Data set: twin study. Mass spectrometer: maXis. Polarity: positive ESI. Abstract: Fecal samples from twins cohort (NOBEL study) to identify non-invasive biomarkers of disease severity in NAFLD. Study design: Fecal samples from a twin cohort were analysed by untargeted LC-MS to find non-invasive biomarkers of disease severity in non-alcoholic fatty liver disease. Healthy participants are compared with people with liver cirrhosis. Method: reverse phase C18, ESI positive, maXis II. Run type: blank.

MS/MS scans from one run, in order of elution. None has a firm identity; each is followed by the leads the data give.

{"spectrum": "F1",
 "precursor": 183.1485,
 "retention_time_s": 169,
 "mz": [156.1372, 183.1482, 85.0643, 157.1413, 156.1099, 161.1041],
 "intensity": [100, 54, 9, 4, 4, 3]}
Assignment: Ion C10H19N2O+, likely [M+H]+ of C10H18N2O; structure open. This scan alone may not settle the call. (p = 0.92).
Peak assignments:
- 183.1482: precursor
- 156.1372: C9H18NO+ (HCN lost)
- 85.0643: C5H9O+ (C5H10N2 lost)

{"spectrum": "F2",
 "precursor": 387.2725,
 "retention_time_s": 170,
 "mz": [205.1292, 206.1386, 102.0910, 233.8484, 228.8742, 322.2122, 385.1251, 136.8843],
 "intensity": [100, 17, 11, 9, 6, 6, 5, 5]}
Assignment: Ion formula probably C20H36N4NaO2+. (p = 0.60).
Peak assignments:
- 205.1292: C10H18N2NaO+ (C10H18N2O lost)
- 102.0910: C5H12NO+

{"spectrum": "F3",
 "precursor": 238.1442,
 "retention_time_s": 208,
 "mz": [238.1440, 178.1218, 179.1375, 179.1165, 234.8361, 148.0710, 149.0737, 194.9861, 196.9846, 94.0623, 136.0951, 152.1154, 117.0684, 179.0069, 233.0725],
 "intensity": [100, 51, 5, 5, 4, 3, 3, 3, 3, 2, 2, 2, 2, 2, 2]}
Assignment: Ion formula probably C13H20NO3+. (p = 0.55).
Peak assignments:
- 238.1440: precursor
- 178.1218: C11H16NO+ (C2H4O2 lost)

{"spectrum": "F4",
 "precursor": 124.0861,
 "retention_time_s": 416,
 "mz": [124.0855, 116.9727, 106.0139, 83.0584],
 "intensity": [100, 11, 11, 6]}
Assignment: Ion formula probably C6H10N3+. This scan alone may not settle the call.

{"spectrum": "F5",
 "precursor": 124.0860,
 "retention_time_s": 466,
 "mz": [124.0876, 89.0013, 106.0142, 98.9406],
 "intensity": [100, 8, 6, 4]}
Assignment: Ion formula probably C6H10N3+. This scan alone may not settle the call.

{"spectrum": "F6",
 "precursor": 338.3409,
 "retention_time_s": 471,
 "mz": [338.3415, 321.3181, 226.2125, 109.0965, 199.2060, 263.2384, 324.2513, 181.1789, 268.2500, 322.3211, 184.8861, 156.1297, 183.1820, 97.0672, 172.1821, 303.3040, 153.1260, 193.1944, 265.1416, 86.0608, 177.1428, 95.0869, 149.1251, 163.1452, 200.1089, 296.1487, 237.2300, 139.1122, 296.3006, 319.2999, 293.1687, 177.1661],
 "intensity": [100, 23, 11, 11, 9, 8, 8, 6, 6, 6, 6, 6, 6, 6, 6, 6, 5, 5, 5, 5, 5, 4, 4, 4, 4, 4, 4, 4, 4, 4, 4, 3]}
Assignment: Ion formula probably C22H44NO+.

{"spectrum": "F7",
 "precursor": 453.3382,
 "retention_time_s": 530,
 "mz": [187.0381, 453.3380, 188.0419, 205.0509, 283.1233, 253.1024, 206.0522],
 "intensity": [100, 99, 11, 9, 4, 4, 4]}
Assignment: Ion formula probably C30H45O3+. This scan alone may not settle the call. (p = 0.58).
Peak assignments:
- 453.3380: precursor
- 187.0381: C11H7O3+

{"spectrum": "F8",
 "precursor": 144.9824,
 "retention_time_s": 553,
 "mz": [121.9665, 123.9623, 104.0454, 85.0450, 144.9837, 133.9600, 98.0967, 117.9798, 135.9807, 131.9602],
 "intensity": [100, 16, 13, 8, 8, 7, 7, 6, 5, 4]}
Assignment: Likely inorganic or metal-containing ion. (p = 0.80)

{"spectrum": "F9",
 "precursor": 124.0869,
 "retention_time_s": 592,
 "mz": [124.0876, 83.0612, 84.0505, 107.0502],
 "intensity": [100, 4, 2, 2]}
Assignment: The ion is C6H10N3+. This scan alone may not settle the call.

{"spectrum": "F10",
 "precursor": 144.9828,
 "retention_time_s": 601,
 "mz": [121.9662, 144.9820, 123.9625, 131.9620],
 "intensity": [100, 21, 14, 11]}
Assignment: Likely inorganic or metal-containing ion. (p = 0.80)

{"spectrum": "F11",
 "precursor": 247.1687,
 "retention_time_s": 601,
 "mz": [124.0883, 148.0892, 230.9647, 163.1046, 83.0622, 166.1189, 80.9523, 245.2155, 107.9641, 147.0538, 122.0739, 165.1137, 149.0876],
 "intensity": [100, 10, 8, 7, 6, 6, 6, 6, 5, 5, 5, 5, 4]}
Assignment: Ion formula probably C16H23O2+. This scan alone may not settle the call. (p = 0.90)
